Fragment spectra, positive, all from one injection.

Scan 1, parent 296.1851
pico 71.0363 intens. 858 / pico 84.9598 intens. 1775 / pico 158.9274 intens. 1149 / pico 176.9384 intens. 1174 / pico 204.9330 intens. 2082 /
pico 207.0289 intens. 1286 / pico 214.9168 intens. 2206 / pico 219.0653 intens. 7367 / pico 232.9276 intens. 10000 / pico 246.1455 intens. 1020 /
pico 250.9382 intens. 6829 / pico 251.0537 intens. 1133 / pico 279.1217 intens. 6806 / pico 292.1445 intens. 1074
Ion formula probably C16H26NO4+. Much of the strong signal is not assigned to this ion. Retention 2.0 min.

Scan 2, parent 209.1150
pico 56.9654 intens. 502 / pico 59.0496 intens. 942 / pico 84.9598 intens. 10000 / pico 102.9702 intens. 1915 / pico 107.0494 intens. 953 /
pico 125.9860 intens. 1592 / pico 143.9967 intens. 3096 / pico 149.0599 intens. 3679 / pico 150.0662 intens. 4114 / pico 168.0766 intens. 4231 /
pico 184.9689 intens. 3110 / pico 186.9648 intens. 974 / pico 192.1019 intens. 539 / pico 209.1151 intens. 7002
Ion formula probably C10H18NaO3+. This spectrum alone may not be enough to confirm it. Retention 1.9 min.

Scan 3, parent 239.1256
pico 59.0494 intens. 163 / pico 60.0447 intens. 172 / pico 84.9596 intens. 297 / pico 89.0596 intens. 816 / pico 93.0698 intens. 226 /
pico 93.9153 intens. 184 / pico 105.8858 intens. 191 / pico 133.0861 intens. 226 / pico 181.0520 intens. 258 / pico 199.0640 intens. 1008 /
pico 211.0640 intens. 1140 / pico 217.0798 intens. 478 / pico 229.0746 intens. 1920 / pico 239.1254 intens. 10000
Ion formula probably C11H20NaO4+. This ion alone may not settle the call. Retention 2.1 min.

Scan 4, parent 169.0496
pico 81.0700 intens. 834 C6H9+ (loss of C2O4) / pico 84.9598 intens. 1144 / pico 95.0491 intens. 1355 C6H7O+ (loss of C2H2O3) / pico 95.0854 intens. 836 / pico 109.0284 intens. 3264 C6H5O2+ (loss of C2H4O2) /
pico 109.0648 intens. 786 / pico 123.0440 intens. 857 C7H7O2+ (loss of CH2O2) / pico 123.1167 intens. 858 / pico 126.0311 intens. 1881 C6H6O3+• / pico 141.0545 intens. 10000 C7H9O3+ (loss of CO) /
pico 142.0581 intens. 861 / pico 151.0753 intens. 905 / pico 155.0340 intens. 836 C7H7O4+ (loss of CH2) / pico 169.0495 intens. 8770 C8H9O4+ precursor
Likely formula C8H8O4 ([M+H]+, ion C8H9O4+). (p = 0.84). Retention 1.6 min.

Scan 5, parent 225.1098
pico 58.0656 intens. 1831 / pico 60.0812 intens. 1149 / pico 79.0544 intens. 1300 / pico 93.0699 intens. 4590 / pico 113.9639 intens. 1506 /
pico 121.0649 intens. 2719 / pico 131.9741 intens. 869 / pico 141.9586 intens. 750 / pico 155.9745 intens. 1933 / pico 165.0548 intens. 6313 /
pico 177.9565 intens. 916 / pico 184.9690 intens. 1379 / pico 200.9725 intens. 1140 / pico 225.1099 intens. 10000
Likely formula C10H18O4 ([M+Na]+, ion C10H18NaO4+). Retention 0.5 min.

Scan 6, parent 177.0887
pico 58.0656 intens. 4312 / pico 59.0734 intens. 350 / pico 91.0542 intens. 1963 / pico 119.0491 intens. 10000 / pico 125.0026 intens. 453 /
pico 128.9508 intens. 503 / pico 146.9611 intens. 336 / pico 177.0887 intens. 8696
Ion formula probably C9H14NaO2+. This ion alone may not settle the call. Retention 2.1 min.

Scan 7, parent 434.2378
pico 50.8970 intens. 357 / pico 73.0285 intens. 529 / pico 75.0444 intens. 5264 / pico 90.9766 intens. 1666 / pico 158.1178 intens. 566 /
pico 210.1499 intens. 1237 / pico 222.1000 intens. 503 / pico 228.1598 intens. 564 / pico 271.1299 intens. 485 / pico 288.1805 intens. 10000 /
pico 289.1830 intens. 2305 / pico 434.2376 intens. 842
Mass differences fit C6H10O4 to 288.1805. By mass alone: 158.1178 C8H16NO2+, 75.0444 C3H7O2+, 73.0285 C3H5O2+. Retention 1.4 min.

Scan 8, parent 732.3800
pico 75.0443 intens. 719 C3H7O2+ / pico 83.0492 intens. 1052 C5H7O+ / pico 85.0285 intens. 10000 C4H5O2+ / pico 97.0284 intens. 754 C5H5O2+ / pico 111.0441 intens. 2869 C6H7O2+ /
pico 127.0389 intens. 4128 C6H7O3+ / pico 129.0546 intens. 4775 C6H9O3+ / pico 145.0496 intens. 826 C6H9O4+ / pico 171.0652 intens. 6245 C8H11O4+ / pico 172.0685 intens. 654 /
pico 189.0757 intens. 6030 C8H13O5+ / pico 382.2594 intens. 1759 C21H36NO5+ / pico 424.2700 intens. 3789 C23H38NO6+ / pico 425.2724 intens. 1057
Ion formula probably C35H58NO15+. (p = 0.78). Retention 2.2 min.

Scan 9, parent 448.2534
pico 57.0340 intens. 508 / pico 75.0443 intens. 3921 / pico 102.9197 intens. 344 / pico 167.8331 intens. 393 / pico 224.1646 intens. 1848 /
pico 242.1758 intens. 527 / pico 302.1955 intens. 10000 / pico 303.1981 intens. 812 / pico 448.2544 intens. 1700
Mass differences fit C6H10O4 to 302.1955. By mass alone: 75.0443 C3H7O2+, 57.0340 C3H5O+. Retention 1.8 min.

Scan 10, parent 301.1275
pico 167.0703 intens. 10000 C9H11O3+ (loss of C5H10O4) / pico 168.0736 intens. 996 / pico 177.0547 intens. 1142 / pico 209.0808 intens. 2161 C11H13O4+ (loss of C3H8O3) / pico 225.0762 intens. 330 /
pico 227.0915 intens. 859 C11H15O5+ (loss of C3H6O2)
Ion formula probably C14H21O7+. (p = 0.73). Retention 2.3 min.
Ranked candidates for C14H20O7 [M+H]+: COc1cc(CCC(=O)OCC(O)CO)cc(OC)c1O (in silico) 0.11 | other 0.89

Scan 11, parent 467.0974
pico 91.9268 intens. 549 / pico 123.0439 intens. 1628 C7H7O2+ / pico 214.9059 intens. 453 / pico 229.0507 intens. 479 C13H9O4+ / pico 243.0291 intens. 440 C13H7O5+ /
pico 255.0283 intens. 759 / pico 269.0435 intens. 885 C15H9O5+ (loss of C9H10O5) / pico 279.1194 intens. 2494 / pico 297.0378 intens. 506 C16H9O6+ (loss of C8H10O4) / pico 315.0490 intens. 10000 C16H11O7+ (loss of C8H8O3) /
pico 316.0534 intens. 2062 / pico 327.0486 intens. 878 C17H11O7+ (loss of C7H8O3) / pico 415.3212 intens. 429 / pico 467.0958 intens. 1984 C24H19O10+ precursor
Ion formula probably C24H19O10+. (p = 0.61). Retention 2.0 min.

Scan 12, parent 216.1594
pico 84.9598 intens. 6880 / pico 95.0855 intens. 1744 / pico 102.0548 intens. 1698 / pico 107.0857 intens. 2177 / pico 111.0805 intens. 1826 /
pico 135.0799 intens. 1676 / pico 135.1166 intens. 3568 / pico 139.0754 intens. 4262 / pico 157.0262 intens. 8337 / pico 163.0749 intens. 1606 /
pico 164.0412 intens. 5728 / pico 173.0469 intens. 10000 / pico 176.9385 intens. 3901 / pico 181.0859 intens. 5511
Ion formula probably C11H22NO3+. Much of the strong signal is not assigned to this ion. Retention 2.0 min.

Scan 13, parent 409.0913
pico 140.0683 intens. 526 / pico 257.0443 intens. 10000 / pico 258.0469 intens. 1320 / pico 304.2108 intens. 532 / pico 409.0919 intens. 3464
Formula candidates: C20H17ClF3N2O2+ (score 0.09, explains 69%). Retention 2.2 min.

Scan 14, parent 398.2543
pico 91.0541 intens. 1866 C7H7+ / pico 105.0696 intens. 596 C8H9+ / pico 116.0703 intens. 3113 C5H10NO2+ / pico 129.0542 intens. 608 C6H9O3+ / pico 133.0652 intens. 665 C9H9O+ /
pico 167.0705 intens. 781 C9H11O3+ / pico 209.0443 intens. 2252 C10H9O5+ (loss of C11H27NO) / pico 308.2001 intens. 796 C21H26NO+ (loss of H10O5) / pico 326.2119 intens. 600 C21H28NO2+ (loss of H8O4) / pico 344.2222 intens. 575 C21H30NO3+ (loss of 3 H2O) /
pico 362.2331 intens. 1953 C21H32NO4+ (loss of 2 H2O) / pico 380.2435 intens. 6475 C21H34NO5+ (loss of H2O) / pico 381.2462 intens. 1726 / pico 398.2531 intens. 10000 C21H36NO6+ precursor
Ion formula probably C21H36NO6+. (p = 0.57). Retention 1.8 min.

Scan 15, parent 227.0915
pico 90.9767 intens. 1426 / pico 93.0700 intens. 470 C7H9+ (loss of C4H6O5) / pico 107.0491 intens. 436 C7H7O+ (loss of C4H8O4) / pico 149.0598 intens. 492 C9H9O2+ (loss of C2H6O3) / pico 163.9406 intens. 963 /
pico 167.0703 intens. 10000 C9H11O3+ (loss of C2H4O2) / pico 168.0735 intens. 1004 / pico 177.0550 intens. 545 C10H9O3+ (loss of CH6O2) / pico 181.9512 intens. 495 / pico 209.0811 intens. 1141 C11H13O4+ (loss of H2O) /
pico 209.1146 intens. 1407
Likely formula C11H14O5 ([M+H]+, ion C11H15O5+). This scan alone may not settle the call. (p = 0.92). Retention 2.3 min.

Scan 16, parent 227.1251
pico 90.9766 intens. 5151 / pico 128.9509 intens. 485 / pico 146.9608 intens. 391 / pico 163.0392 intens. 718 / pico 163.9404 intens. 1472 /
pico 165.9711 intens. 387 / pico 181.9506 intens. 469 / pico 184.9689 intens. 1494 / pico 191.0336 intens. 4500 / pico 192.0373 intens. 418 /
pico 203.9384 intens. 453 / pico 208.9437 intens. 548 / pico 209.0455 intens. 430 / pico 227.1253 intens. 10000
No annotation. Retention 0.7 min.

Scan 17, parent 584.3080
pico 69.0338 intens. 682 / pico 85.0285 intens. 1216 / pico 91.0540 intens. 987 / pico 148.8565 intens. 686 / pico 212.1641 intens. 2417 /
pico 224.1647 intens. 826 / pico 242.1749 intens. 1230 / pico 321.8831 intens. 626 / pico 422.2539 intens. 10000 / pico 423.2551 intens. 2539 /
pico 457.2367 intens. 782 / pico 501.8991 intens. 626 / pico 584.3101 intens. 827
Mass differences fit C6H10O5 to 422.2539. By mass alone: 91.0540 C7H7+, 85.0285 C4H5O2+, 69.0338 C4H5O+. Retention 2.2 min.

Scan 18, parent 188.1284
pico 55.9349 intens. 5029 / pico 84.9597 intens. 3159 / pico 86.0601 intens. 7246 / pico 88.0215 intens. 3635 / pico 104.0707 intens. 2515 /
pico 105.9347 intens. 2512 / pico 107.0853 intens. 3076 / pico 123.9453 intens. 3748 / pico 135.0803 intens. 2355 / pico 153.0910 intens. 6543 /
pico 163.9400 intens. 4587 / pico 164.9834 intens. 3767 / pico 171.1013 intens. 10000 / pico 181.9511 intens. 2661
Likely formula C9H17NO3 ([M+H]+, ion C9H18NO3+). Much of the strong signal is not assigned to this ion. Retention 1.9 min.

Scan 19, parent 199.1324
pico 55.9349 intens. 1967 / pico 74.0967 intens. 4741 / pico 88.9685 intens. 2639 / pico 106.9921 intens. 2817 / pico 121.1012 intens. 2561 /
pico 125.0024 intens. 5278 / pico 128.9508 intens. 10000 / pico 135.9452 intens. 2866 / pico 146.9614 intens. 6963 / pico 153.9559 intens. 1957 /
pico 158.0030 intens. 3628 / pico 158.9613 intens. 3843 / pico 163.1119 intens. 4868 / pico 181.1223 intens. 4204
Ion formula probably C11H19O3+. Much of the strong signal is not assigned to this ion. Retention 2.1 min.

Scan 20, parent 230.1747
pico 67.0545 intens. 3125 C5H7+ (loss of C7H17NO3) / pico 83.0855 intens. 10000 C6H11+ (loss of C6H13NO3) / pico 84.9598 intens. 2545 / pico 95.0853 intens. 3213 C7H11+ (loss of C5H13NO3) / pico 105.0698 intens. 3036 C8H9+ (loss of C4H15NO3) /
pico 107.0856 intens. 3256 C8H11+ (loss of C4H13NO3) / pico 111.0805 intens. 3622 C7H11O+ (loss of C5H13NO2) / pico 149.0961 intens. 2987 C10H13O+ (loss of C2H11NO2) / pico 153.0905 intens. 5145 C9H13O2+ (loss of C3H11NO) / pico 167.1071 intens. 2741 C10H15O2+ (loss of C2H9NO) /
pico 177.0909 intens. 3802 / pico 184.1685 intens. 3861 C11H22NO+ (loss of CH2O2) / pico 192.9100 intens. 3173 / pico 213.1115 intens. 4444
Likely formula C12H23NO3 ([M+H]+, ion C12H24NO3+). (p = 0.70). Retention 2.1 min.

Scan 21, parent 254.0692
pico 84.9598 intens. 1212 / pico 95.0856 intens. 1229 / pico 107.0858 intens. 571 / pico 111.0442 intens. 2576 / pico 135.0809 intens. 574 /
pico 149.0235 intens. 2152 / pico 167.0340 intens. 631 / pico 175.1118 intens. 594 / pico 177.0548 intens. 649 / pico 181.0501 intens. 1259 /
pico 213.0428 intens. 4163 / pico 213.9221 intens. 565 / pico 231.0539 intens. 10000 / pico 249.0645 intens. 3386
By mass alone: 135.0809 C9H11O+, 107.0858 C8H11+, 95.0856 C7H11+. Retention 2.3 min.

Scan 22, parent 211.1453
pico 80.9481 intens. 300 / pico 107.0491 intens. 1044 C7H7O+ (loss of C4H12N2O) / pico 151.0388 intens. 281 / pico 152.0067 intens. 999 / pico 153.0909 intens. 924 C9H13O2+ (loss of C2H6N2) /
pico 165.1387 intens. 936 C10H17N2+ (loss of CH2O2) / pico 168.0766 intens. 1109 / pico 192.1021 intens. 636 / pico 193.0496 intens. 1487 / pico 193.0844 intens. 375 /
pico 193.1336 intens. 9272 C11H17N2O+ (loss of H2O) / pico 194.1367 intens. 1672 / pico 211.1442 intens. 10000 C11H19N2O2+ precursor
Likely formula C11H18N2O2 ([M+H]+, ion C11H19N2O2+). This scan alone may not settle the call. (p = 0.91). Retention 1.7 min.
Ranked candidates for C11H18N2O2 [M+H]+: 8-(1H-imidazol-5-yl)octanoic acid, O=C(O)CCCCCCCc1cnc[nH]1 0.23 | other 0.77

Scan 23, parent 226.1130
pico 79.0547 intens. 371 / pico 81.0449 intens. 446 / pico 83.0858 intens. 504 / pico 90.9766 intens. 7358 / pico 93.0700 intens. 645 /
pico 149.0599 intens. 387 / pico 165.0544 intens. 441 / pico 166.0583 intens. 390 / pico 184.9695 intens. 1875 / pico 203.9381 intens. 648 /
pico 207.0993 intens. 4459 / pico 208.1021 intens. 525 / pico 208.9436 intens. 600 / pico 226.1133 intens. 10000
By mass alone: 81.0449 C4H5N2+, 79.0547 C6H7+. Retention 1.4 min.

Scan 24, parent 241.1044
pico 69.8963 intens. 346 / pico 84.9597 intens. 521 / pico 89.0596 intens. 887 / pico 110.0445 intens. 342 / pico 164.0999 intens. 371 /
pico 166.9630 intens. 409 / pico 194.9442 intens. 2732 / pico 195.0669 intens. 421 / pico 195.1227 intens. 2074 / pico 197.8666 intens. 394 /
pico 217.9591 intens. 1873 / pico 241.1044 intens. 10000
Ion formula probably C10H18NaO5+. This ion alone may not settle the call. Retention 0.6 min.

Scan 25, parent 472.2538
pico 72.0447 intens. 1897 C3H6NO+ / pico 91.0544 intens. 3154 C7H7+ / pico 105.0699 intens. 1653 C8H9+ / pico 118.0497 intens. 5894 C4H8NO3+ / pico 142.0501 intens. 806 C6H8NO3+ /
pico 154.0497 intens. 788 C7H8NO3+ / pico 190.0708 intens. 6826 C7H12NO5+ / pico 390.2278 intens. 1500 C22H32NO5+ (loss of CH6O4) / pico 400.2120 intens. 853 C23H30NO5+ (loss of H8O4) / pico 408.2386 intens. 1459 C22H34NO6+ (loss of CH2O2 + H2O) /
pico 418.2212 intens. 1815 C23H32NO6+ (loss of 3 H2O) / pico 436.2338 intens. 2539 C23H34NO7+ (loss of 2 H2O) / pico 454.2439 intens. 5156 C23H36NO8+ (loss of H2O) / pico 472.2539 intens. 10000 C23H38NO9+ precursor
Ion formula probably C23H38NO9+. (p = 0.61). Retention 1.9 min.
Ranked candidates for C23H37NO9 [M+H]+: COCC12CNC3C4C(OC)C1C3(C(OC)CC2O)C1CC2(O)C(O)C1C4(O)C(O)C2OC 0.21 | COCC12CN(C)C3C4C(OC)C1C3(C(OC)CC2O)C1CC2(O)C(O)C(O)C4(O)C1C2O 0.11 | other 0.68

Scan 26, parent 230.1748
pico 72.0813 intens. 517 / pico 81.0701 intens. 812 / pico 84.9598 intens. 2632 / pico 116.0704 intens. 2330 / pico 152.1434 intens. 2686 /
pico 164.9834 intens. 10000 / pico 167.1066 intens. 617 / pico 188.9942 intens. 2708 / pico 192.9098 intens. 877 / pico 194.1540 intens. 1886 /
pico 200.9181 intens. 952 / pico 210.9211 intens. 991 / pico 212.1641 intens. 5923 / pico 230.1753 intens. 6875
Likely formula C12H23NO3 ([M+H]+, ion C12H24NO3+). Retention 1.2 min.

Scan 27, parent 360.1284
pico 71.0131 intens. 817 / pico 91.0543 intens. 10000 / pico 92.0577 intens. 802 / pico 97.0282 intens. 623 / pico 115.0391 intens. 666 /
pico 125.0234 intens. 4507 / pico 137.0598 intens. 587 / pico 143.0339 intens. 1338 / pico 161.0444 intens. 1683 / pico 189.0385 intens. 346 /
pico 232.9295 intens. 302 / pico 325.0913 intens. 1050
Mass differences fit H2O + NH3 to 325.0913. Formula candidates: C15H22NO9+ (score 0.66, explains 77%). The first would be C15H18O9 as [M+NH4]+. Assuming C15H22NO9+: assigned ions: 325.0913 C15H17O8+, 161.0444 C6H9O5+, 143.0339 C6H7O4+, 137.0598 C8H9O2+, 125.0234 C6H5O3+, 115.0391 C5H7O3+, 97.0282 C5H5O2+, 91.0543 C7H7+, 71.0131 C3H3O2+. Retention 1.9 min.

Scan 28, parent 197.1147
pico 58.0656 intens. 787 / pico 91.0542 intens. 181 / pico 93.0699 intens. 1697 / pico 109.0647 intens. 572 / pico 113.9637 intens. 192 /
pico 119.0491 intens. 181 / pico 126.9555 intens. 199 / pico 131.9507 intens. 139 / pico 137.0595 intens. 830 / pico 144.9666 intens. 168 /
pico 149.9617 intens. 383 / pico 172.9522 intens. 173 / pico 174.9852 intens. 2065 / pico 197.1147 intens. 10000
By mass alone: 58.0656 C3H8N+. Retention 1.5 min.

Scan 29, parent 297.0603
pico 161.0235 intens. 1857 C9H5O3+ (loss of C4H8O5) / pico 190.0253 intens. 588 / pico 207.0289 intens. 4543 C10H7O5+ (loss of C3H6O3) / pico 208.0353 intens. 1698 / pico 214.9176 intens. 596 /
pico 232.9283 intens. 2242 / pico 250.9381 intens. 1249 / pico 251.0548 intens. 10000 C12H11O6+ (loss of CH2O2) / pico 252.0574 intens. 1216
Ion formula probably C13H13O8+. (p = 0.68). Retention 2.0 min.

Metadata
Organism: Mus musculus
Acquired on: Q Exactive
Preparation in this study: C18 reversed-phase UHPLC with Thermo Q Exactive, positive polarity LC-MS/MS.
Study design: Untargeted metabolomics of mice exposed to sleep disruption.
Strain: C57BL/6N
Treatment: sleep disruption (group not specified)
Method: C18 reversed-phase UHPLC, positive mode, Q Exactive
Dataset: ONR MouseStudy
